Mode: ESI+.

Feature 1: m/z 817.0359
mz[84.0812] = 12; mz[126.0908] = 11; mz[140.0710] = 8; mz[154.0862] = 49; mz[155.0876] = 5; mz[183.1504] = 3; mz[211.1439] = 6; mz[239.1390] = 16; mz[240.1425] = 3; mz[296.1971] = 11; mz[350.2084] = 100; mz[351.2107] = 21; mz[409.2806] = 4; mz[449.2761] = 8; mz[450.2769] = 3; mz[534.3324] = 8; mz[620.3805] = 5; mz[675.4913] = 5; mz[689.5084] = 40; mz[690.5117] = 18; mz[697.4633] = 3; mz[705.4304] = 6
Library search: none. No formula scored well. By mass alone: 140.0710 C7H10NO2+, 84.0812 C5H10N+. Retention 7.1 min.

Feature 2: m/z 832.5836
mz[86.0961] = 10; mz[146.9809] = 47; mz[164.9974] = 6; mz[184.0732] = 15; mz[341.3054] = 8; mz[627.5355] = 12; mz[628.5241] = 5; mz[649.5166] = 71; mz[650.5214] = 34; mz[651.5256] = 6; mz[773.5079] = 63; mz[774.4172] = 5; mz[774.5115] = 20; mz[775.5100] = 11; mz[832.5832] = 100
Tentative composition C46H84NNaO8P+. Likely class: Glycerophospholipids. Confidence 0.77. Retention 11.3 min.

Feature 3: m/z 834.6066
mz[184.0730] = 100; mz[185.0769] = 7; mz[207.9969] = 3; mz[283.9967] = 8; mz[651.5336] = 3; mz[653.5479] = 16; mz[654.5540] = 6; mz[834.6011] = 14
Likely the lipid PC 40:6 (C48H84NO8P, [M+H]+). Confidence 0.89. Retention 10.0 min.

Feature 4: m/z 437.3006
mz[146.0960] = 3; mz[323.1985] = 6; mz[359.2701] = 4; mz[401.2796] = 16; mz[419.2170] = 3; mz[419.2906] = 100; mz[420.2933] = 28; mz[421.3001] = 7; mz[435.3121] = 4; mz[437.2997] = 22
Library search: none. Tentative formulas, best first: C24H41N2O5+ 0.86. The first would be C24H40N2O5 as [M+H]+. Mass differences fit H2O to 419.2906, 2 H2O to 401.2796. Retention 5.6 min.

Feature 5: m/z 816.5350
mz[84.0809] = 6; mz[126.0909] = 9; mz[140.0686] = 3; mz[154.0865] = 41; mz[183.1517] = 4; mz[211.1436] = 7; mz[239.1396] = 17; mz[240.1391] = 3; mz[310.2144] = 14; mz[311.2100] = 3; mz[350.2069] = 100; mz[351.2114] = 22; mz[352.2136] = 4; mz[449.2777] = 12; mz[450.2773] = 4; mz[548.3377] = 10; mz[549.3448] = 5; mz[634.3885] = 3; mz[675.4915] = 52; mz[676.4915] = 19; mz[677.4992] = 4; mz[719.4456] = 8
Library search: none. No formula scored well. By mass alone: 154.0865 C8H12NO2+, 84.0809 C5H10N+. Retention 6.9 min.

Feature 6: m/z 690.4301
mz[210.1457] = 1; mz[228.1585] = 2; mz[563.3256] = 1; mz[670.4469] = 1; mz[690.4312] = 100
[M+Na]+ of C35H61N3O9; a weak lead is Enniatin A1, CCC(C)C1C(=O)OC(C(C)C)C(=O)N(C)C(C(C)CC)C(=O)OC(C(C)C)C(=O)N(C)C(C(C)C)C(=O)OC(C(C)C)C(=O)N1C or something close to it. Likely class: Peptidomimetics. Confidence 0.53. Retention 8.4 min.
Ranked candidates for C35H61N3O9 [M+Na]+: Enniatin A1, CCC(C)C1C(=O)OC(C(C)C)C(=O)N(C)C(C(C)CC)C(=O)OC(C(C)C)C(=O)N(C)C(C(C)C)C(=O)OC(C(C)C)C(=O)N1C (0.27) | Enniatin I, CCC(C)C1OC(=O)C(C(C)C)N(C)C(=O)C(C(C)C)OC(=O)C(C(C)C)N(C)C(=O)C(C(C)CC)OC(=O)C(C(C)C)N(C)C1=O (0.05) | Enniatin G, CC(C)CC1C(=O)OC(C(C)C)C(=O)N(C)C(C(C)C)C(=O)OC(C(C)C)C(=O)N(C)C(CC(C)C)C(=O)OC(C(C)C)C(=O)N1C (0.04) | none of these (0.64)

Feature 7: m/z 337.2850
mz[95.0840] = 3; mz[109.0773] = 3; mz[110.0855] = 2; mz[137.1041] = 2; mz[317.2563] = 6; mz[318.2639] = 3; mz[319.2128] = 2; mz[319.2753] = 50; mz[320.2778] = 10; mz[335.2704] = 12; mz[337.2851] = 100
Likely formula C20H36N2O2 ([M+H]+, ion C20H37N2O2+). Confidence 0.74. Retention 5.8 min.
Ranked candidates for C20H36N2O2 [M+H]+: 15-(1,2-dimethylimidazol-4-yl)pentadecanoic acid, Cc1nc(CCCCCCCCCCCCCCC(=O)O)cn1C (0.11) | none of these (0.89)

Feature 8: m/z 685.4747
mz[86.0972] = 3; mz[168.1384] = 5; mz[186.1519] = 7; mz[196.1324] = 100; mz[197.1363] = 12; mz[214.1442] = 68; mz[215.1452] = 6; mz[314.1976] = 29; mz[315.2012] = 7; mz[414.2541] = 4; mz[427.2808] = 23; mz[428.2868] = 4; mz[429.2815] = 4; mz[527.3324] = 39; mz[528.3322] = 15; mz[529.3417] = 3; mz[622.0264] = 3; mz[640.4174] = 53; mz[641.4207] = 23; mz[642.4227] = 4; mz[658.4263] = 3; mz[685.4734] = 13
[M+NH4]+ of C35H61N3O9; a weak lead is Enniatin I, CCC(C)C1OC(=O)C(C(C)C)N(C)C(=O)C(C(C)C)OC(=O)C(C(C)C)N(C)C(=O)C(C(C)CC)OC(=O)C(C(C)C)N(C)C1=O or something close to it. Likely class: Peptidomimetics. Confidence 0.52. Retention 7.9 min.

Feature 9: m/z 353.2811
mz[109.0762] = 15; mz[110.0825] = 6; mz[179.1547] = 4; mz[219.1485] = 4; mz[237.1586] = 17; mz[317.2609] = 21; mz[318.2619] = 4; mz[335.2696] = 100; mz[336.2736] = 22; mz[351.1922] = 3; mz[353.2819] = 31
Tentative composition C20H37N2O3+. Confidence 0.77. Retention 5.0 min.

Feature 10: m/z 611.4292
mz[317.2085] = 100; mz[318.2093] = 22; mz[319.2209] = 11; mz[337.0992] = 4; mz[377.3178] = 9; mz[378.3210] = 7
Tentative composition C36H60NaO6+. Confidence 0.72. Retention 7.4 min.

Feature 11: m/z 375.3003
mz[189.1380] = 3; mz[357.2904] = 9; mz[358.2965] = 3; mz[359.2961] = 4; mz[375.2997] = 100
Likely formula C23H38N2O2 ([M+H]+, ion C23H39N2O2+). Confidence 0.73. Retention 6.2 min.

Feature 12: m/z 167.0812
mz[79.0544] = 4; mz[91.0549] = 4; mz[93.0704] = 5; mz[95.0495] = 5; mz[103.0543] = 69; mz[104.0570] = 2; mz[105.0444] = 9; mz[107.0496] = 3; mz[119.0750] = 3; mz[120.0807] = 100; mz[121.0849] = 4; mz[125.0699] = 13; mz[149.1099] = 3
Tentative composition C8H11N2O2+. Retention 0.5 min.

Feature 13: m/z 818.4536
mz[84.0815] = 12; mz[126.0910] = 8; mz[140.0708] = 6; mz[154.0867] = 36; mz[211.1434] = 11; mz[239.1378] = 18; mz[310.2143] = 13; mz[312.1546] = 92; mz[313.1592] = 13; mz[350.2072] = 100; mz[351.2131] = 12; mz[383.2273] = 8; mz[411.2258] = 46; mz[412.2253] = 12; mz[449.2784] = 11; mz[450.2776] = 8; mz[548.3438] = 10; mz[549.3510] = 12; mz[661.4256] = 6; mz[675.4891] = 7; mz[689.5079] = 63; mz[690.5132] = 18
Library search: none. No formula scored well. By mass alone: 154.0867 C8H12NO2+, 140.0708 C7H10NO2+, 84.0815 C5H10N+. Retention 6.9 min.

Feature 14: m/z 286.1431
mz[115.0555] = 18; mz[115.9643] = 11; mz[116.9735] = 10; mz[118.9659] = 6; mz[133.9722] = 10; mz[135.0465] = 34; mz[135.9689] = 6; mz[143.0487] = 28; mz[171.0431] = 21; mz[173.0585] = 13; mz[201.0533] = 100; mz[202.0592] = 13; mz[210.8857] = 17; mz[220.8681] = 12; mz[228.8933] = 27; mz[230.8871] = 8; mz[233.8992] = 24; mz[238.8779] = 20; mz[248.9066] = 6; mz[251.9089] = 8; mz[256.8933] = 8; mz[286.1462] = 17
The ion is C17H20NO3+. Retention 12.0 min.

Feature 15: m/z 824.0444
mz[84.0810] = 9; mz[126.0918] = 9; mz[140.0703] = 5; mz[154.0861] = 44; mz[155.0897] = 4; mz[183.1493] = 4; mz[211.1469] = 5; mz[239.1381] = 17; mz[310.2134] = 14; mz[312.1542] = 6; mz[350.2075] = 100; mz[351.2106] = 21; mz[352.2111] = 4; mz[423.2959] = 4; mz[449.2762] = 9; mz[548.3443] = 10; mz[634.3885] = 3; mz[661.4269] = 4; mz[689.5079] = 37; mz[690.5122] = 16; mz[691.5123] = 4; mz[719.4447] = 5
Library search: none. No formula scored well. By mass alone: 126.0918 C7H12NO+, 84.0810 C5H10N+. Retention 7.3 min.

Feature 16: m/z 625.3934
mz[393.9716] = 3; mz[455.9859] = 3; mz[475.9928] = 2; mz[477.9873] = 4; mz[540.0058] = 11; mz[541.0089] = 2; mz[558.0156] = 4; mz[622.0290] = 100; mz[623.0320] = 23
Tentative composition C34H57O10+. The call may need more than this one scan. Some main peaks are unassigned, so the spectrum may be mixed. Retention 6.1 min.

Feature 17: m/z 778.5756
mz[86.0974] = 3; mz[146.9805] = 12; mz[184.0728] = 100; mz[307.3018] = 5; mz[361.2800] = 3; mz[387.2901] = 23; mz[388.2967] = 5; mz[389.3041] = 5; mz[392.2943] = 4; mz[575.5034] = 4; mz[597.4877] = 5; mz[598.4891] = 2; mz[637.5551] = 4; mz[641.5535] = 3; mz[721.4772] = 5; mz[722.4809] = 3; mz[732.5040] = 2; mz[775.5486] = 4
Likely formula C45H80NO7P ([M+H]+, ion C45H81NO7P+). Confidence 0.71. Retention 9.5 min.

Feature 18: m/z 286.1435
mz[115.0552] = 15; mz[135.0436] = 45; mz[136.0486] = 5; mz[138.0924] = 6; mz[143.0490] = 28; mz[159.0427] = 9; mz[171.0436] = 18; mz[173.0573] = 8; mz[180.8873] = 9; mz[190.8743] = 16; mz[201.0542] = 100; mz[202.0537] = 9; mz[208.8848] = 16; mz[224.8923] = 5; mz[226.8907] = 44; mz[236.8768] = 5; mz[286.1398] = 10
Tentative composition C17H20NO3+. The call may need more than this one scan. Confidence 0.56. Retention 13.4 min.

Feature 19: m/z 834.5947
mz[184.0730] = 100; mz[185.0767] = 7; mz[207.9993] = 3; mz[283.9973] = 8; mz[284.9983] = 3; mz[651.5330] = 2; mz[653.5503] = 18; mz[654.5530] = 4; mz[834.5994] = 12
Likely the lipid PC 40:6 (C48H84NO8P, [M+H]+). Confidence 0.88. Retention 10.0 min.

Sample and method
Source given for the study: food metagenome
MS platform: maXis
Preparation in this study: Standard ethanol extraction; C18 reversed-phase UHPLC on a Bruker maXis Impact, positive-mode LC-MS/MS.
Study design: Untargeted metabolomics of diverse complex food samples, including condiments, sauces, spices and sweeteners, extracted with ethanol. The study is a survey of food chemistry with no designed group comparison.
Extract: ethanol
Method: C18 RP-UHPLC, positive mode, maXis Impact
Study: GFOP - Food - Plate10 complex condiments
